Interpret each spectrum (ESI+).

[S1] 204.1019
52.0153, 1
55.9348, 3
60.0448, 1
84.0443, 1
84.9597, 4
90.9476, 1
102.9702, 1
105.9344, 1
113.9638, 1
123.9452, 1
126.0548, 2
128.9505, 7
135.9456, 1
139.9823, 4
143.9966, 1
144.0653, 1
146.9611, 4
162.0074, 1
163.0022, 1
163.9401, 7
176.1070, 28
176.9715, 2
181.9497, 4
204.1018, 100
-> Reads as inorganic or metal-containing ion. A better scan would help confirm this. Elutes at 0.7 min.

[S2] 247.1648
71.0493, 82 (C4H7O+)
101.0602, 5 (C5H9O2+)
114.0548, 6 (C5H8NO2+)
124.0758, 18 (C7H10NO+)
124.0868, 15
152.0710, 32 (C8H10NO2+)
170.0814, 18 (C8H12NO3+)
184.0968, 100 (C9H14NO3+)
224.9273, 36
228.1013, 5
-> Ion C11H23N2O4+, likely [M+NH4]+ of C11H19NO4; structure open. Elutes at 0.5 min.

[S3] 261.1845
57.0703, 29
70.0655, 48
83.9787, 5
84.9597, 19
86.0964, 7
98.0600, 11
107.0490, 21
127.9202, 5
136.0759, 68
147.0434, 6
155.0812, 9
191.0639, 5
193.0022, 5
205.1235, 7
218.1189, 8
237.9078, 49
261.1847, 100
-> No confident match or formula. Elutes at 0.4 min.

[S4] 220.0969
57.0704, 1
90.9766, 17
145.0510, 1
174.9852, 2
178.0867, 3 (C10H12NO2+)
192.1018, 26 (C11H14NO2+)
193.1052, 1
196.9399, 1
220.0969, 100 (C12H14NO3+ precursor)
-> Tentative composition C12H14NO3+. Elutes at 0.5 min.

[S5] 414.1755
55.0720, 5
63.9931, 5
105.0822, 5
204.1015, 31 (C12H14NO2+)
222.1128, 100 (C12H16NO3+)
276.1599, 49 (C16H22NO3+)
289.9094, 6
314.1559, 6
383.2078, 6
396.1616, 8
-> Ion C19H28NO9+, likely [M+H]+ of C19H27NO9; structure open. Elutes at 0.6 min.

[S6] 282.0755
182.0595, 2
210.0550, 10 (C13H8NO2+)
210.0910, 5 (C14H12NO+)
238.0862, 100 (C15H12NO2+)
239.0895, 9
282.0756, 97 (C16H12NO4+ precursor)
-> Ion C16H12NO4+, likely [M+H]+ of C16H11NO4; structure open. Elutes at 0.5 min.

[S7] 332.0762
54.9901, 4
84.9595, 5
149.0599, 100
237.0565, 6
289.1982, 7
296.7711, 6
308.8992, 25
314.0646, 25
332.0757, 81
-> Precursor loses H2O to 314.0646. Formula candidates: C16H14NO7+ 0.94. Top candidate: [M+H]+ of C16H13NO7. Assuming C16H14NO7+: fragments: 314.0646 C16H12NO6+, 149.0599 C9H9O2+. Elutes at 0.4 min.

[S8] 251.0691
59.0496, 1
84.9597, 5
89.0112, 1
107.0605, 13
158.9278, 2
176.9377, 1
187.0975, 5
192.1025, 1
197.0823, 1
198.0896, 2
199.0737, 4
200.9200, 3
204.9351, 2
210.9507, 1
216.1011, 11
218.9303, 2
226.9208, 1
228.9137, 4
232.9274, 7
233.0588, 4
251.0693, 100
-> Precursor loses H2O to 233.0588. Elutes at 1.0 min.

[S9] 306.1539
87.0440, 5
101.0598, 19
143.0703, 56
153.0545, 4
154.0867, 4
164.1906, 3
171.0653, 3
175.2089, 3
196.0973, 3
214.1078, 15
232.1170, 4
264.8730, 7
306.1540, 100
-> Formula candidates: C13H24NO7+ 0.74. Assuming C13H24NO7+: main product ions: 232.1170 C10H18NO5+, 214.1078 C10H16NO4+, 196.0973 C10H14NO3+, 171.0653 C8H11O4+, 154.0867 C8H12NO2+, 153.0545 C8H9O3+, 143.0703 C7H11O3+, 101.0598 C5H9O2+, 87.0440 C4H7O2+. Elutes at 0.6 min.

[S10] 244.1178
56.9654, 3
70.0655, 4 (C4H8N+)
84.9597, 4
114.0552, 5 (C5H8NO2+)
119.1102, 3
120.0808, 6 (C8H10N+)
138.0913, 5 (C8H12NO+)
150.0914, 7 (C9H12NO+)
156.0116, 8
174.9909, 24
182.1172, 5 (C10H16NO2+)
193.0027, 26
198.1122, 85 (C10H16NO3+)
199.0080, 4
199.1165, 4
220.9058, 4
221.9324, 4
226.1066, 28 (C11H16NO4+)
244.1178, 100 (C11H18NO5+ precursor)
-> Ion C11H18NO5+, likely [M+H]+ of C11H17NO5; structure open. Class: Carboxylic acids and derivatives. Elutes at 0.4 min.

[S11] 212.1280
70.0653, 5 (C4H8N+)
82.0266, 2
83.0217, 4
84.9598, 4
86.0963, 5 (C5H12N+)
88.0757, 2 (C4H10NO+)
98.0599, 2 (C5H8NO+)
105.0336, 3 (C7H5O+)
114.0549, 3 (C5H8NO2+)
115.1198, 2
125.9866, 2
126.9554, 4
143.9970, 3
144.9657, 2
149.0599, 4 (C9H9O2+)
152.1070, 12 (C9H14NO+)
153.1145, 9
189.0017, 3
193.9298, 3
194.1174, 21 (C11H16NO2+)
212.1282, 100 (C11H18NO3+ precursor)
-> Ion C11H18NO3+, likely [M+H]+ of C11H17NO3; structure open. Elutes at 0.4 min.

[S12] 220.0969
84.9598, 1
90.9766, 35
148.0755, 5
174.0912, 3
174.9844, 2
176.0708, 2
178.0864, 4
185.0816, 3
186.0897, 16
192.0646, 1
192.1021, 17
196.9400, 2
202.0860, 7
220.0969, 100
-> Tentative composition C12H14NO3+. The call may need more than this one scan. Elutes at 1.1 min.

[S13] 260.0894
52.9510, 2
57.0703, 3 (C4H9+)
70.0653, 20 (C4H8N+)
84.9599, 6
86.0965, 3 (C5H12N+)
107.0487, 7 (C7H7O+)
136.0757, 19 (C8H10NO+)
137.8161, 3
157.9147, 3
218.1840, 3
237.9085, 35
260.0892, 100 (C12H15NNaO4+ precursor)
-> Tentative composition C12H15NNaO4+. Another ion of the same compound would help confirm this. Elutes at 0.4 min.

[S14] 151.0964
58.0656, 9
59.0733, 16
62.9902, 3
84.9596, 3
86.9926, 3
89.0597, 100 (C4H9O2+ from *CCOCCO)
90.0630, 3
93.0005, 5
99.0031, 7
100.0243, 12
105.0032, 6
107.0699, 4
110.0710, 3
118.0348, 4
121.0315, 4
122.0192, 19
128.0192, 20
128.9865, 11
132.0035, 3
146.0300, 3
151.0967, 3 (C6H15O4+ precursor)
-> [M+H]+ of C6H14O4, probably Triethylene glycol, OCCOCCOCCO. Elutes at 0.4 min.
Chance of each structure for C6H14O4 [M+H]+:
- Triethylene glycol, OCCOCCOCCO: 0.78
- none of these: 0.22

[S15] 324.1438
78.8972, 4
117.0841, 4
117.8618, 4
138.9010, 4
164.1067, 42 (C10H14NO+)
216.1020, 20 (C13H14NO2+)
217.1885, 4
234.1123, 100 (C13H16NO3+)
235.1157, 7
262.1432, 50 (C15H20NO3+)
270.7528, 4
280.1538, 20 (C15H22NO4+)
324.1433, 27 (C16H22NO6+ precursor)
-> Tentative composition C16H22NO6+. Elutes at 0.7 min.

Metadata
Instrument: Q Exactive
Preparation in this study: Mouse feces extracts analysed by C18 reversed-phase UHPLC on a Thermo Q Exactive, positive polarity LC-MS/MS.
Sample: run type: standard
Data set: SEED - Fpr1
Keywords: Type 2 Diabetes, High Fat Diet, Metabolomics, Fpr1
Accession: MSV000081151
